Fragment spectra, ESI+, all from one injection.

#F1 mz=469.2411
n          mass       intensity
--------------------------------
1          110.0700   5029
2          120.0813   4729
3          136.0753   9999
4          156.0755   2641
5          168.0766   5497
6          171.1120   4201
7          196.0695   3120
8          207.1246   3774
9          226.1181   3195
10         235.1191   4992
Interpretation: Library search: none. No formula scored well. Small ions: 156.0755 C6H10N3O2+, 136.0753 C8H10NO+, 110.0700 C5H8N3+. Commonly read as 136.0753 (tyrosine immonium), 110.0700 (histidine immonium), though other structures fit. RT = 3.0 min

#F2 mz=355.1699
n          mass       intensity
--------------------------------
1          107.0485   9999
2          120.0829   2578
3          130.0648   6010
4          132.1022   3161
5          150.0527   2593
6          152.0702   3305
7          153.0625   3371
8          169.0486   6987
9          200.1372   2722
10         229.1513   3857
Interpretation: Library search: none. No formula scored well. Small ions: 152.0702 C8H10NO2+, 132.1022 C6H14NO2+, 130.0648 C9H8N+. Commonly read as 130.0648 (indole methylene), though other structures fit. RT = 3.2 min

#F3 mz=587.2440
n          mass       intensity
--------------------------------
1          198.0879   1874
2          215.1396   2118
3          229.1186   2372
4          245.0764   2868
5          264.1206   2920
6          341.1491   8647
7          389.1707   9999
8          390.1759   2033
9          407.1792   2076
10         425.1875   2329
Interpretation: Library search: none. No formula scored well. Losses from the precursor: C6H12O6 to 407.1792. RT = 2.8 min

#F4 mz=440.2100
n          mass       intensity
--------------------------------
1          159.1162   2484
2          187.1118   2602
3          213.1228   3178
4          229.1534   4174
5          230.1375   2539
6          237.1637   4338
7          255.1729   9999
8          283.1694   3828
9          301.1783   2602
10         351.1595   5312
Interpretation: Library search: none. No formula scored well. Small ions: 159.1162 C12H15+. RT = 3.3 min

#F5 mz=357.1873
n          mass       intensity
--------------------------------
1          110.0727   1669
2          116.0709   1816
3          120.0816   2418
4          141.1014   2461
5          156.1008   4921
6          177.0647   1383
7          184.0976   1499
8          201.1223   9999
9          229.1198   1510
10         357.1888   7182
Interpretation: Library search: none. No formula scored well. Small ions: 116.0709 C5H10NO2+. RT = 3.6 min

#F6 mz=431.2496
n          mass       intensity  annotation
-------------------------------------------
1          129.1028   4604
2          157.1331   8578       C8H17N2O+
3          173.1292   4765
4          183.1120   9999       C9H15N2O2+
5          185.1268   4443       C9H17N2O2+
6          215.1399   4338       C13H17N3+•
7          229.1172   8315       C10H17N2O4+
8          229.1530   5825       C11H21N2O3+
9          243.1329   4350       C11H19N2O4+
10         258.1804   6035       C12H24N3O3+
Interpretation: Ion formula probably C19H35N4O7+. Estimated probability 0.61. RT = 3.3 min

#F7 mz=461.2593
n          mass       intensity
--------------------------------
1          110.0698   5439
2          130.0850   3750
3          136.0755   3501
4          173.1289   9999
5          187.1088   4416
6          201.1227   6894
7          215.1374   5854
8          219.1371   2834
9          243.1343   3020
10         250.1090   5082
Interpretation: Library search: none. No formula scored well. Small ions: 136.0755 C8H10NO+. Commonly read as 136.0755 (tyrosine immonium), though other structures fit. RT = 2.9 min

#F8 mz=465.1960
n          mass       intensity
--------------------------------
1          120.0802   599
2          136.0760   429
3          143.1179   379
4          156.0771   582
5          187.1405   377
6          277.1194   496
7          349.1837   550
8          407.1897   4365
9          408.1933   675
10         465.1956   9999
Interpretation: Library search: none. No formula scored well. Small ions: 143.1179 C7H15N2O+, 136.0760 C8H10NO+, 120.0802 C8H10N+. RT = 3.5 min

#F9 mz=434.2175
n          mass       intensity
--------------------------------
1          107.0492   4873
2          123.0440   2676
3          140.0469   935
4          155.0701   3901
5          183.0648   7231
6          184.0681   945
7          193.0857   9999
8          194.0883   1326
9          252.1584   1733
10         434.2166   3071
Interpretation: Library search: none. No formula scored well. Small ions: 155.0701 C8H11O3+, 123.0440 C7H7O2+, 107.0492 C7H7O+. RT = 3.5 min

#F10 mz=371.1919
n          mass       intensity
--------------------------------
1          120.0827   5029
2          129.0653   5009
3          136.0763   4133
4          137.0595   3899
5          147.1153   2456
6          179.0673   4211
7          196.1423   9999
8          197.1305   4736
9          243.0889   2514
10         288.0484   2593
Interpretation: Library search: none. No formula scored well. Small ions: 129.0653 C5H9N2O2+. RT = 3.1 min

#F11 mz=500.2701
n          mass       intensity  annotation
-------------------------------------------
1          110.0700   2313       C5H8N3+
2          129.1016   2937       C6H13N2O+
3          155.1181   1698       C8H15N2O+
4          171.1093   2754
5          173.0565   2304
6          187.1061   1794
7          215.1380   2384       C10H19N2O3+
8          258.1440   5434       C11H20N3O4+
9          286.1387   9999       C12H20N3O5+
10         385.2081   2146
Interpretation: Ion C22H38N5O8+, likely [M+H]+ of C22H37N5O8; structure open. A better scan would help confirm this. Estimated probability 0.91. RT = 3.6 min

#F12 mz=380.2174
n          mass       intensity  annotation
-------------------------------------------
1          101.0711   826        C4H9N2O+
2          120.0803   783        C8H10N+
3          129.1025   1089       C6H13N2O+
4          142.1210   1561
5          169.1337   582        C9H17N2O+
6          175.1158   413
7          187.1440   9999       C9H19N2O2+
8          188.1461   918
9          213.1580   424        C11H21N2O2+
10         242.1966   449
Interpretation: Ion C19H30N3O5+, likely [M+H]+ of C19H29N3O5; structure open. Estimated probability 0.79. RT = 3.7 min.
Ranked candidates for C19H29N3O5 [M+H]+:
Thr-Leu-Phe, CC(C)CC(NC(=O)C(N)C(C)O)C(=O)NC(Cc1ccccc1)C(=O)O: 22%
Thr-Ile-Phe, CCC(C)C(NC(=O)C(N)C(C)O)C(=O)NC(Cc1ccccc1)C(=O)O: 16%
Leu-Thr-Phe, CC(C)CC(N)C(=O)NC(C(=O)NC(Cc1ccccc1)C(=O)O)C(C)O: 3%
not listed: 59%

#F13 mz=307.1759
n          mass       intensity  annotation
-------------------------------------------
1          117.0339   1083       C8H5O+
2          119.0498   954
3          145.0280   5297       C9H5O2+
4          147.0428   1902       C9H7O2+
5          149.0609   895
6          175.0391   4116       C10H7O3+
7          177.0539   9745       C10H9O3+
8          178.0559   982
9          207.0647   3911
10         251.0909   9999
Interpretation: The ion is C15H23N4O3+. Estimated probability 0.93. RT = 3.1 min

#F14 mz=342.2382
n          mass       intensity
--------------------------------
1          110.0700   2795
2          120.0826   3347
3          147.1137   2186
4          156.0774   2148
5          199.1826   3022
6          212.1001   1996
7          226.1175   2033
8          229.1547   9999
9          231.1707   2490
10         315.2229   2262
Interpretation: Ion formula probably C17H32N3O4+. A better scan would help confirm this. Some main peaks are unassigned, so the spectrum may be mixed. RT = 3.6 min

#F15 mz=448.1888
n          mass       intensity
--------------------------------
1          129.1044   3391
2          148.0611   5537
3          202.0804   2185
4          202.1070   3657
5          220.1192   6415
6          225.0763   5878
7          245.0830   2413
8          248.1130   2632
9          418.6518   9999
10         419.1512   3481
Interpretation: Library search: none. No formula scored well. RT = 2.8 min

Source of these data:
Organisms in the study include: Homo sapiens, Rattus norvegicus
MS platform: maXis
Preparation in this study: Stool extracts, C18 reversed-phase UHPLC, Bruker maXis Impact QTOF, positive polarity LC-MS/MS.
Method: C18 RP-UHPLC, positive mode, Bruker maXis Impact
Material: stool
Project: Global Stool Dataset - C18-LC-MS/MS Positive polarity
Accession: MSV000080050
